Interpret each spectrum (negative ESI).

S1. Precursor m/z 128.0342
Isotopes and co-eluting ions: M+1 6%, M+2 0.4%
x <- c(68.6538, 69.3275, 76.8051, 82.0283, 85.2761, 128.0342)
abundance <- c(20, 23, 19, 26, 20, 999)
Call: Ion formula probably C5H6NO3-. A better scan would help confirm this. Observed at 0.1 min. Energy setting: 30.

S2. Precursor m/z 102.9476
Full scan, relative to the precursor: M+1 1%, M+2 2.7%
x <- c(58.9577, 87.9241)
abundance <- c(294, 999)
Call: Likely inorganic or metal-containing ion. A better scan would help confirm this. Estimated probability 0.78. Observed at 0.1 min. Energy setting: 30.

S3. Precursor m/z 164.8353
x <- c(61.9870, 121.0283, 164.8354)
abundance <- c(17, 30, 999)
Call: Likely inorganic or metal-containing ion. A better scan would help confirm this. Estimated probability 0.77. Observed at 0.1 min. Energy setting: 30.

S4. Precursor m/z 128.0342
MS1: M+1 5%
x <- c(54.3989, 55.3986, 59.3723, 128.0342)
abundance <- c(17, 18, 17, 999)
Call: Ion formula probably C5H6NO3-. A better scan would help confirm this. Observed at 0.1 min. Energy setting: 30.

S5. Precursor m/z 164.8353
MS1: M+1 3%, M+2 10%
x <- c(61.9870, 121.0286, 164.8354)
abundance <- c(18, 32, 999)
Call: Likely inorganic or metal-containing ion. A better scan would help confirm this. Estimated probability 0.76. Observed at 0.2 min. Energy setting: 30.

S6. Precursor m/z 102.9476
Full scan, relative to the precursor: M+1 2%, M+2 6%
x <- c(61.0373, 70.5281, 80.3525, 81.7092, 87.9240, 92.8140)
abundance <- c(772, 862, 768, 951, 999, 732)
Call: Likely inorganic or metal-containing ion. A better scan would help confirm this. Estimated probability 0.77. Observed at 0.2 min. Energy setting: 30.

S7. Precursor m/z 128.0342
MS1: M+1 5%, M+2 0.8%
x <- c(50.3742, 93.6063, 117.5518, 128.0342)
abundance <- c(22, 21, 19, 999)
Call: Ion formula probably C5H6NO3-. A better scan would help confirm this. Observed at 0.2 min. Energy setting: 30.

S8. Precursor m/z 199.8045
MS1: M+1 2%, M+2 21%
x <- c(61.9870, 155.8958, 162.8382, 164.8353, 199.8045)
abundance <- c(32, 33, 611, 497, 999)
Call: Likely inorganic or metal-containing ion. A better scan would help confirm this. Estimated probability 0.78. Observed at 0.3 min. Energy setting: 30.

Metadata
Source: Arabidopsis thaliana
Instrument: Thermo Q Exactive HF hybrid Orbitrap
Method: HILIC amide, negative mode
Material: plant tissue
Title: Arabidopsis Nit1 knockout metabolomics
Accession: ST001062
